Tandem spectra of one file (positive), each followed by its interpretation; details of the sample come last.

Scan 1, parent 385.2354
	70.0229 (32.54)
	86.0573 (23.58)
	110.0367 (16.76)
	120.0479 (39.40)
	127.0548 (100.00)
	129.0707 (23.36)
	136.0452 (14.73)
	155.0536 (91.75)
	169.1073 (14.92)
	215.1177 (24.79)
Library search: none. Formula: undetermined. By mass alone: 127.0548 C10H7+. Retention 2.5 min.

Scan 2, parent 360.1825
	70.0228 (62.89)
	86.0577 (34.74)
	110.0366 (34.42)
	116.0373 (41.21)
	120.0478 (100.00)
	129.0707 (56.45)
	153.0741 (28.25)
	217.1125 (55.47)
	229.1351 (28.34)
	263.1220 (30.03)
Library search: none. Formula: undetermined. Retention 2.5 min.

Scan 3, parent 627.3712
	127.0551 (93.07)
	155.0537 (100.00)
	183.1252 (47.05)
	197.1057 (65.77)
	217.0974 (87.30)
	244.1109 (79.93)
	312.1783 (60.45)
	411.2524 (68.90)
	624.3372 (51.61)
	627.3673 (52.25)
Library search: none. Formula: undetermined. By mass alone: 127.0551 C10H7+. Retention 2.5 min.

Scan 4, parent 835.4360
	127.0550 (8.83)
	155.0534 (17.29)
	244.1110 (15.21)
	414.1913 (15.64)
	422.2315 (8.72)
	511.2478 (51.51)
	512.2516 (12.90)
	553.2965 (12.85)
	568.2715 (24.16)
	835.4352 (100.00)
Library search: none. Formula: undetermined. By mass alone: 127.0550 C10H7+. Retention 2.5 min.

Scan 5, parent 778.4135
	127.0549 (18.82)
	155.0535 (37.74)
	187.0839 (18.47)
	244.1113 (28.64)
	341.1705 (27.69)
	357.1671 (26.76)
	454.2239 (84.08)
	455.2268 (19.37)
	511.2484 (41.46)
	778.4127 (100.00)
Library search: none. Formula: undetermined. By mass alone: 127.0549 C10H7+. Retention 2.5 min.

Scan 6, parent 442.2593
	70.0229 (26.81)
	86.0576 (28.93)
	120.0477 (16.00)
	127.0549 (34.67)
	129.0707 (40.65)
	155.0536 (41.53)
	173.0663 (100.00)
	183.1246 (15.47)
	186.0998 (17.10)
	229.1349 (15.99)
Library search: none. Formula: undetermined. By mass alone: 127.0549 C10H7+. Retention 2.6 min.

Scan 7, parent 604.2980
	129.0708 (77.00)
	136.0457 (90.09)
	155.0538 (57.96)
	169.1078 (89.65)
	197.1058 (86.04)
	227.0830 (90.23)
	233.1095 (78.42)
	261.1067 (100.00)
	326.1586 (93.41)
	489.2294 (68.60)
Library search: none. Formula: undetermined. By mass alone: 169.1078 C7H13N4O+. Retention 2.6 min.

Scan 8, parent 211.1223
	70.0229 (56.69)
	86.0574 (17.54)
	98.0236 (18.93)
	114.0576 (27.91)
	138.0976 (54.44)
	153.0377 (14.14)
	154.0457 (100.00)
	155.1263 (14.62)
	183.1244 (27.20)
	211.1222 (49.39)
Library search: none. Formula: undetermined. Retention 2.6 min.

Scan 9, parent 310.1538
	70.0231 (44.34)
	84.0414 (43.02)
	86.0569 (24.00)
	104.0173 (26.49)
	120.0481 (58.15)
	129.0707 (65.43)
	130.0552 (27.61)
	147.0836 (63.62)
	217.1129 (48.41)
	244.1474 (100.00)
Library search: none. Formula: undetermined. Retention 2.6 min.

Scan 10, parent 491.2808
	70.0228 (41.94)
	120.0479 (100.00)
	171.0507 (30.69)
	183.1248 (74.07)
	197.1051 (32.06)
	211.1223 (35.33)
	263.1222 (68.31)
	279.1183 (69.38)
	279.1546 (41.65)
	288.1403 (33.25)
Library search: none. Formula: undetermined. Retention 2.6 min.

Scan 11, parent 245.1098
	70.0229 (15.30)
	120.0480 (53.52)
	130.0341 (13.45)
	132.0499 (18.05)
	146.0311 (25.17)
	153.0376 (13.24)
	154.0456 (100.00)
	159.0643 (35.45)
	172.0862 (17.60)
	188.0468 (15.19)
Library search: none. Formula: undetermined. Precursor loses C3H9NO2 to 154.0456. Retention 2.8 min.

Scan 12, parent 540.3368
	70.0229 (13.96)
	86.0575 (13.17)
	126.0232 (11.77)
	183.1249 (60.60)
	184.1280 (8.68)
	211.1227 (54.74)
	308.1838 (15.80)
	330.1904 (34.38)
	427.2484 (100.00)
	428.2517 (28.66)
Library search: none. Formula: undetermined. Retention 2.8 min.

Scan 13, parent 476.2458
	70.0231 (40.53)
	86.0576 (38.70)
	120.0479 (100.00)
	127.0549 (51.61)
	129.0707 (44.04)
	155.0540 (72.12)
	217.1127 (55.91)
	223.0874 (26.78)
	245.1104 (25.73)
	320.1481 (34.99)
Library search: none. Formula: undetermined. By mass alone: 127.0549 C10H7+. Retention 2.8 min.

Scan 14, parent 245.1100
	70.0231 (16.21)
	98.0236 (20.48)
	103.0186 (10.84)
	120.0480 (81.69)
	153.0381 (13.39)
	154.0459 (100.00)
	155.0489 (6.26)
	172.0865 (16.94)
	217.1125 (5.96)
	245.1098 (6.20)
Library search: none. Formula: undetermined. Precursor loses C3H9NO2 to 154.0459. Retention 2.9 min.

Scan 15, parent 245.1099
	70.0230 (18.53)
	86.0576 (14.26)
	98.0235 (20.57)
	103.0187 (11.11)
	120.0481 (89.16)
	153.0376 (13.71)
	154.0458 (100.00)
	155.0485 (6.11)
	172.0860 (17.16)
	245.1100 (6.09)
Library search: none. Formula: undetermined. Precursor loses C3H9NO2 to 154.0458. Retention 2.9 min.

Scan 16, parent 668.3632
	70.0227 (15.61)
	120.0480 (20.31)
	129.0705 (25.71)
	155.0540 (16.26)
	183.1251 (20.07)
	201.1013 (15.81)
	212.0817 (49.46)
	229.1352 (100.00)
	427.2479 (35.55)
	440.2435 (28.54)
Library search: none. Formula: undetermined. Retention 2.9 min.

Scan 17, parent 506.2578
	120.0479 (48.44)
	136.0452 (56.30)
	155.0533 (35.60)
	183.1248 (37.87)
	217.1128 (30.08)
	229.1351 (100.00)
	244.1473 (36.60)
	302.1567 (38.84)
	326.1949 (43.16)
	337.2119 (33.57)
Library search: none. Formula: undetermined. Precursor loses C6H12O6 to 326.1949. Retention 2.9 min.

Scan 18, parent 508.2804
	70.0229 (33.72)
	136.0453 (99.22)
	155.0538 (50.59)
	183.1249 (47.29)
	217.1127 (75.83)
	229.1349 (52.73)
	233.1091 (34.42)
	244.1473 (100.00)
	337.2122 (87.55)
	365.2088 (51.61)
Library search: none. Formula: undetermined. Retention 3.0 min.

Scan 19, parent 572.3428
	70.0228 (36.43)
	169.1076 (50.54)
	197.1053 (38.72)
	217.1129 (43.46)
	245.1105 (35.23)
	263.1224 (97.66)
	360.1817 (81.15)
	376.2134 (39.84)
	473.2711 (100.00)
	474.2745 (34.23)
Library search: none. Formula: undetermined. By mass alone: 169.1076 C7H13N4O+. Retention 3.2 min.

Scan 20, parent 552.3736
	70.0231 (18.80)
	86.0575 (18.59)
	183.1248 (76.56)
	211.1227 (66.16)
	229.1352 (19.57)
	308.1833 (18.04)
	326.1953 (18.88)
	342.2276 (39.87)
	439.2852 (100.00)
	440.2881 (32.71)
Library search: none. Formula: undetermined. Retention 3.2 min.

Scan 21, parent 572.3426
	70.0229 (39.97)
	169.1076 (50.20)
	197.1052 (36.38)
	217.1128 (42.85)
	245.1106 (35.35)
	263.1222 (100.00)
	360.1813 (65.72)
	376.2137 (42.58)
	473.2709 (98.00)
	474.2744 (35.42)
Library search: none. Formula: undetermined. By mass alone: 169.1076 C7H13N4O+. Retention 3.3 min.

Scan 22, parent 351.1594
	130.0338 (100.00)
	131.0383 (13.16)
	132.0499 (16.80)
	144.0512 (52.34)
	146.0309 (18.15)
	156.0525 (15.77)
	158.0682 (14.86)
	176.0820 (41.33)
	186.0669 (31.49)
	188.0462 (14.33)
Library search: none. Formula: undetermined. Retention 3.3 min.

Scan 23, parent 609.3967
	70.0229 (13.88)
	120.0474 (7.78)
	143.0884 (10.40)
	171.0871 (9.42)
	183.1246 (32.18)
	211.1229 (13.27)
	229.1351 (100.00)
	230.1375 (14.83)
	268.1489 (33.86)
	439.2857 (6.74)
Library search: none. Formula: undetermined. By mass alone: 171.0871 C6H11N4O2+. Retention 3.4 min.

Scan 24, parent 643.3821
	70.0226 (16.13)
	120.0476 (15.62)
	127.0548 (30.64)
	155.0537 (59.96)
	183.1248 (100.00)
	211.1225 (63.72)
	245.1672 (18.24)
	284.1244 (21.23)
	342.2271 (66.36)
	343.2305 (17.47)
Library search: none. Formula: undetermined. By mass alone: 127.0548 C10H7+. Retention 3.4 min.

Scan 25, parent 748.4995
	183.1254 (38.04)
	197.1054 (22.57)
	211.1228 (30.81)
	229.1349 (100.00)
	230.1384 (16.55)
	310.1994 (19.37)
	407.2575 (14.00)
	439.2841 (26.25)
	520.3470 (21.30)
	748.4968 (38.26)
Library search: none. Formula: undetermined. Retention 3.6 min.

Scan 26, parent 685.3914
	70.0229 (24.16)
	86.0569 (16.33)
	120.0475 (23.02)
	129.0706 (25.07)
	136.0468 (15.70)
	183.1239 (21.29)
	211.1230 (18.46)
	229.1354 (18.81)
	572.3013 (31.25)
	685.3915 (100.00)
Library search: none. Formula: undetermined. Retention 3.7 min.

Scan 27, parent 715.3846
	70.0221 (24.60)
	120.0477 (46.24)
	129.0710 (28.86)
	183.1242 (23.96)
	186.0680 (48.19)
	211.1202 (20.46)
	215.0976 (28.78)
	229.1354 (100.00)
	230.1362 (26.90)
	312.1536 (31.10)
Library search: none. Formula: undetermined. Retention 3.8 min.

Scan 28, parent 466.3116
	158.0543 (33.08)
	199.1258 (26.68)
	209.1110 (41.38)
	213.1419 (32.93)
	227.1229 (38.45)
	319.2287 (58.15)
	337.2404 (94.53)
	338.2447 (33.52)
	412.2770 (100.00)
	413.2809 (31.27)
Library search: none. Formula: undetermined. Retention 3.8 min.

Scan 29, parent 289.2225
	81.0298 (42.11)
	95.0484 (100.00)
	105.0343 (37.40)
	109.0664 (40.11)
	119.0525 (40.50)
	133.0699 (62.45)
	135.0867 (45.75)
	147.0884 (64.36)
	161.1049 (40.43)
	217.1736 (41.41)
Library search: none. Formula: undetermined. Retention 3.9 min.

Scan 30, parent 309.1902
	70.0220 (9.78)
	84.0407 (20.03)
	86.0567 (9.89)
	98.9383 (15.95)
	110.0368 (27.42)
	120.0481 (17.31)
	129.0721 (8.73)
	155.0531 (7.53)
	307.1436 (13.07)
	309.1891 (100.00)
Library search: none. Formula: undetermined. Retention 3.9 min.

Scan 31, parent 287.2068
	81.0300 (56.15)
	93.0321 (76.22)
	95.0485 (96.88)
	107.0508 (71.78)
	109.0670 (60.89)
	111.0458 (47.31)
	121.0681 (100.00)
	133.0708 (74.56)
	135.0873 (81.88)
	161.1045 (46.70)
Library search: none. Formula: undetermined. Retention 3.9 min.

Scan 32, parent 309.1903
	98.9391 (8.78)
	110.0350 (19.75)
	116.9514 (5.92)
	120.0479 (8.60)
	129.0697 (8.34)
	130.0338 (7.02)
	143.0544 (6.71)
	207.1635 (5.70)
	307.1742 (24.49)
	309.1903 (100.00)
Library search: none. Formula: undetermined. Retention 4.0 min.

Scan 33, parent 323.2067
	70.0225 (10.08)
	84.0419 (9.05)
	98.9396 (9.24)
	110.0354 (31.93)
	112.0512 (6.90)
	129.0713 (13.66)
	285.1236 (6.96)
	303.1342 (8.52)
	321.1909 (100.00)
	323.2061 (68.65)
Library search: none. Tentative formulas, best first: C15H31O7+ (38% of fragment height). Retention 4.2 min.

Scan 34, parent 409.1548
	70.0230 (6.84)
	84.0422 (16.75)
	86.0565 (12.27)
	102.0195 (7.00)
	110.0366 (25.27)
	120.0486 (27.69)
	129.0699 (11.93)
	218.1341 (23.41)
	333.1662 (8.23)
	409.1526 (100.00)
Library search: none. Formula: undetermined. Retention 4.2 min.

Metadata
Sample origin: Paenibacillus
Mass spectrometer: impact HD
Study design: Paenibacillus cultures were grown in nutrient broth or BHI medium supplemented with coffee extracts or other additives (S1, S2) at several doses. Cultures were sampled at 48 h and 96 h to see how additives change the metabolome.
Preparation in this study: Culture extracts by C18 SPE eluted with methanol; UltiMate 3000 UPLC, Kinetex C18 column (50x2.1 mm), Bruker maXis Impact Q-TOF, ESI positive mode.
Run details: material: bacterial culture extract; medium: Nutrient Broth; time: 96 h
Title: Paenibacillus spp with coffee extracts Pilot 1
